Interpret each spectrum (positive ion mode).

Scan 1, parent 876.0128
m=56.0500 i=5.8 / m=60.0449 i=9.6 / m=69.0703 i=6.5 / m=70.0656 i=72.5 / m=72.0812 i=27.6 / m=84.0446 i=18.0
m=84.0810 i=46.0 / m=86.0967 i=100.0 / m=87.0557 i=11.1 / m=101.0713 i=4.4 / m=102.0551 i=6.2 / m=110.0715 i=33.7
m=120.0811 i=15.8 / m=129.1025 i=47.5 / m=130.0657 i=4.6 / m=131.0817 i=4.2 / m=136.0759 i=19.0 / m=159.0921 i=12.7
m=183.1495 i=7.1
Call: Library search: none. No confident formula. By mass alone: 129.1025 C6H13N2O+, 86.0967 C5H12N+, 70.0656 C4H8N+. Commonly read as 86.0967 (leucine or isoleucine immonium), 70.0656 (proline immonium), though other structures fit. RT 4.2 min.

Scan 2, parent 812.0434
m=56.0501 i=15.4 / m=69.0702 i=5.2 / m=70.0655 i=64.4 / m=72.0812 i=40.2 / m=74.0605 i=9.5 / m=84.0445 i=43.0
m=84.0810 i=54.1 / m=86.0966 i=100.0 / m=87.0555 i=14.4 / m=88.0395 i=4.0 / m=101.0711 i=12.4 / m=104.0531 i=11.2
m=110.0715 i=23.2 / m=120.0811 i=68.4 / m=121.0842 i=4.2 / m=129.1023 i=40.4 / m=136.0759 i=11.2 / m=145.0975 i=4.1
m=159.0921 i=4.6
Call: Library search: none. No confident formula. By mass alone: 120.0811 C8H10N+, 86.0966 C5H12N+, 70.0655 C4H8N+. Commonly read as 120.0811 (phenylalanine immonium), 86.0966 (leucine or isoleucine immonium), 70.0655 (proline immonium), though other structures fit. RT 4.2 min.

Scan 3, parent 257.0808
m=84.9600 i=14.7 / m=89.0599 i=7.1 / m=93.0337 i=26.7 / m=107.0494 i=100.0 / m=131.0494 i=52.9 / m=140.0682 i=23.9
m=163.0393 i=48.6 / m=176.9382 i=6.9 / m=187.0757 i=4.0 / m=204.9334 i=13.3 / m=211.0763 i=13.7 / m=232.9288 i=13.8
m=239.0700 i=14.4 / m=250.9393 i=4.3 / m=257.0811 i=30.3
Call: Likely formula C15H12O4 ([M+H]+, ion C15H13O4+). RT 3.5 min.
Chance of each structure for C15H12O4 [M+H]+: 0.06 2-(4-hydroxyphenyl)-2H-chromene-5,7-diol, Oc1ccc(C2C=Cc3c(O)cc(O)cc3O2)cc1 (in silico); 0.04 3-(4-hydroxyphenyl)-4H-chromene-5,7-diol, Oc1ccc(C2=COc3cc(O)cc(O)c3C2)cc1; 0.90 something else

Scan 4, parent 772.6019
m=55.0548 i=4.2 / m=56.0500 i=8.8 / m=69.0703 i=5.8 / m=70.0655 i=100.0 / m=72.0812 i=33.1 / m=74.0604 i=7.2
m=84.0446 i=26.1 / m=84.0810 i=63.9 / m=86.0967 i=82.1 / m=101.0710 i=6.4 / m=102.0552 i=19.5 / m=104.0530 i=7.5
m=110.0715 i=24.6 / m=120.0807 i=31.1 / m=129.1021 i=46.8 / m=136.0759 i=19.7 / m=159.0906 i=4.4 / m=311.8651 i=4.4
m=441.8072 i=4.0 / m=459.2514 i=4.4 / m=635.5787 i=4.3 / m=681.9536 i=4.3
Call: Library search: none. No confident formula. By mass alone: 86.0967 C5H12N+, 84.0810 C5H10N+, 70.0655 C4H8N+. Commonly read as 86.0967 (leucine or isoleucine immonium), 84.0810 (lysine or pipecolate immonium), 70.0655 (proline immonium), though other structures fit. RT 3.8 min.

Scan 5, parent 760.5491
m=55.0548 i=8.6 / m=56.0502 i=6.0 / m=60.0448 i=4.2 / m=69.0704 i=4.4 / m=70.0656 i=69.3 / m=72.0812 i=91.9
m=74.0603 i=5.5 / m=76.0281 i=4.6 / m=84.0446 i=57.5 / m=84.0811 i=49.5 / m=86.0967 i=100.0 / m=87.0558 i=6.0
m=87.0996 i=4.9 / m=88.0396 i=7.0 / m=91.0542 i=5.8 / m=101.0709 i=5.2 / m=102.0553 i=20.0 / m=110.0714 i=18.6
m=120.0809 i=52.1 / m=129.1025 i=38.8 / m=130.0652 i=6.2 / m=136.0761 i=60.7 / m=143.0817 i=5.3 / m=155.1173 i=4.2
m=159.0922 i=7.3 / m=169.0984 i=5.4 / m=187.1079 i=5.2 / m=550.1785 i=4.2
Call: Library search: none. No confident formula. By mass alone: 86.0967 C5H12N+, 72.0812 C4H10N+, 70.0656 C4H8N+. Commonly read as 86.0967 (leucine or isoleucine immonium), 70.0656 (proline immonium), though other structures fit. RT 4.3 min.

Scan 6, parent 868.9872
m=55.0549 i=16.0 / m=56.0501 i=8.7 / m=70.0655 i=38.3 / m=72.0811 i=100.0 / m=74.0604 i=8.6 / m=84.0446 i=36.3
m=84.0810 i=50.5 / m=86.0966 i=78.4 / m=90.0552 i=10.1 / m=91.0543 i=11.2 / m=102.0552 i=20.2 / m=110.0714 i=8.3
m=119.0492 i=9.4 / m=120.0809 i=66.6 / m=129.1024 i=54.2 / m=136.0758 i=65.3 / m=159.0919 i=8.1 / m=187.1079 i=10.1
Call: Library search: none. No confident formula. By mass alone: 120.0809 C8H10N+, 86.0966 C5H12N+, 72.0811 C4H10N+. Commonly read as 120.0809 (phenylalanine immonium), 86.0966 (leucine or isoleucine immonium), though other structures fit. RT 4.3 min.

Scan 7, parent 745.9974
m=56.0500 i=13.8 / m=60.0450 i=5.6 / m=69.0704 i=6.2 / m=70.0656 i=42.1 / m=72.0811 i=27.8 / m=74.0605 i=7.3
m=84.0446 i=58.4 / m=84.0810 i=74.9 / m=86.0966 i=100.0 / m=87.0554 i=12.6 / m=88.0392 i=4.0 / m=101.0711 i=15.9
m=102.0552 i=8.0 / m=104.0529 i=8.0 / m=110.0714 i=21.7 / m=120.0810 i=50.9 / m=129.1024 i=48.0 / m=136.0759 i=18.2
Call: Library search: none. No confident formula. By mass alone: 86.0966 C5H12N+, 84.0810 C5H10N+, 84.0446 C4H6NO+. Commonly read as 86.0966 (leucine or isoleucine immonium), 84.0810 (lysine or pipecolate immonium), 84.0446 (glutamate or glutamine fragment), though other structures fit. RT 4.2 min.

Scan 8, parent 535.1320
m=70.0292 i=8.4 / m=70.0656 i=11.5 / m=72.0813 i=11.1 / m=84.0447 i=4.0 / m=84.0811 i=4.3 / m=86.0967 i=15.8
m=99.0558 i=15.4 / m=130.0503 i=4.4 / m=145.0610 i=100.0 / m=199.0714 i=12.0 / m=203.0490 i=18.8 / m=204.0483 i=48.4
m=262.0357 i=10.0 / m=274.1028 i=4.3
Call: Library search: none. No confident formula. By mass alone: 145.0610 C5H9N2O3+, 99.0558 C4H7N2O+, 86.0967 C5H12N+. Commonly read as 86.0967 (leucine or isoleucine immonium), though other structures fit. RT 3.5 min.

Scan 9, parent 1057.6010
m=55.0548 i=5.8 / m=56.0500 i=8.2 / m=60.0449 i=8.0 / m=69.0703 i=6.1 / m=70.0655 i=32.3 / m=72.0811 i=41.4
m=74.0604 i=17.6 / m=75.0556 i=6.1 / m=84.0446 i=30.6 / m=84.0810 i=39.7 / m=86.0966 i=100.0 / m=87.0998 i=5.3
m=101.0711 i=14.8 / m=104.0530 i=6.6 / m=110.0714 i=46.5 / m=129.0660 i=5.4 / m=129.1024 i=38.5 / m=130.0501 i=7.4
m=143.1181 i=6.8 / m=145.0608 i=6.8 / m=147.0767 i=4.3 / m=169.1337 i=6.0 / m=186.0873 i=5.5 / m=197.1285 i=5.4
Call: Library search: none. No confident formula. By mass alone: 110.0714 C5H8N3+, 86.0966 C5H12N+, 72.0811 C4H10N+. Commonly read as 110.0714 (histidine immonium), 86.0966 (leucine or isoleucine immonium), though other structures fit. RT 3.4 min.

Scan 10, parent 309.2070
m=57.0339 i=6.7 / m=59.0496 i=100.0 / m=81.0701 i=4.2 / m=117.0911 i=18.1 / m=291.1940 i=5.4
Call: Ion formula probably C18H29O4+. RT 3.4 min.

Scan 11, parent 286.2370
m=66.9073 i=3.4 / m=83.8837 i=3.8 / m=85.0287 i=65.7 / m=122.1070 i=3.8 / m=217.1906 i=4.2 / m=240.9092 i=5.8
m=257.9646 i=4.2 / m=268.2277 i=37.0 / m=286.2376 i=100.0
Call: Likely formula C16H31NO3 ([M+H]+, ion C16H32NO3+). A better scan would help confirm this. RT 3.4 min.
Chance of each structure for C16H31NO3 [M+H]+: 0.12 CC1NC(CCCCCCCCCC(=O)O)CCC1O (in silico); 0.88 something else

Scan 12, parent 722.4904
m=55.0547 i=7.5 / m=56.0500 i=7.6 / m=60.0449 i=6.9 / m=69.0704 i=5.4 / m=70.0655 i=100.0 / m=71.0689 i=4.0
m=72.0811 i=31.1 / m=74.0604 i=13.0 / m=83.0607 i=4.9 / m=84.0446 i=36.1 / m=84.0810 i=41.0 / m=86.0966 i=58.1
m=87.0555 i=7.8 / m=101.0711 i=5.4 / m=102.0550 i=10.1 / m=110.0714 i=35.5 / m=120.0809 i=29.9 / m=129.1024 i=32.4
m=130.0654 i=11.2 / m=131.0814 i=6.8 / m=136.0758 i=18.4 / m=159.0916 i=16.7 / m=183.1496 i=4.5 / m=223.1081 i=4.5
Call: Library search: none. No confident formula. By mass alone: 86.0966 C5H12N+, 84.0810 C5H10N+, 70.0655 C4H8N+. Commonly read as 86.0966 (leucine or isoleucine immonium), 84.0810 (lysine or pipecolate immonium), 70.0655 (proline immonium), though other structures fit. RT 4.5 min.

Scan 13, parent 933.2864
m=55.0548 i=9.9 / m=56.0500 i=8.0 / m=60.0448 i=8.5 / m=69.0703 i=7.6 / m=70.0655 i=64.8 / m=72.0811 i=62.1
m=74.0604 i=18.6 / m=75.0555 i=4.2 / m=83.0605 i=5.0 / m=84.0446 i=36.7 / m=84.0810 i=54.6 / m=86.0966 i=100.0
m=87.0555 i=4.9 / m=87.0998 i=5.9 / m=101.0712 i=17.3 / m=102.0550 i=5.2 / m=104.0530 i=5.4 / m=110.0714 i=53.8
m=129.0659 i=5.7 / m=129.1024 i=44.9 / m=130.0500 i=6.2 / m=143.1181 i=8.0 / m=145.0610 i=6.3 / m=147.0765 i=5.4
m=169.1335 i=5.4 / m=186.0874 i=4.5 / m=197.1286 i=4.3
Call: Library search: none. No confident formula. By mass alone: 86.0966 C5H12N+, 72.0811 C4H10N+, 70.0655 C4H8N+. Commonly read as 86.0966 (leucine or isoleucine immonium), 70.0655 (proline immonium), though other structures fit. RT 3.5 min.

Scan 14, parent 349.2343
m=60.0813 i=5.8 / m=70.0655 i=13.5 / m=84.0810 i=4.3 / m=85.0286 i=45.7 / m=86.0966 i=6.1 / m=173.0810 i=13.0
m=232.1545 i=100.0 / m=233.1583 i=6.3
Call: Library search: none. Formula candidates: C16H33N2O6+ (score 0.18, explains 93%). By mass alone: 173.0810 C8H13O4+, 85.0286 C4H5O2+, 70.0655 C4H8N+. Commonly read as 85.0286 (the acylcarnitine marker), though other structures fit. RT 0.6 min.

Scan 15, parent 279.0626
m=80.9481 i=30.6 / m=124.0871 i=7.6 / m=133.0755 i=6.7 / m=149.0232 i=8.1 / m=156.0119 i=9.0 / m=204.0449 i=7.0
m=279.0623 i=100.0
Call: The ion is C15H12NaO4+. This ion alone may not settle the call. RT 3.5 min.
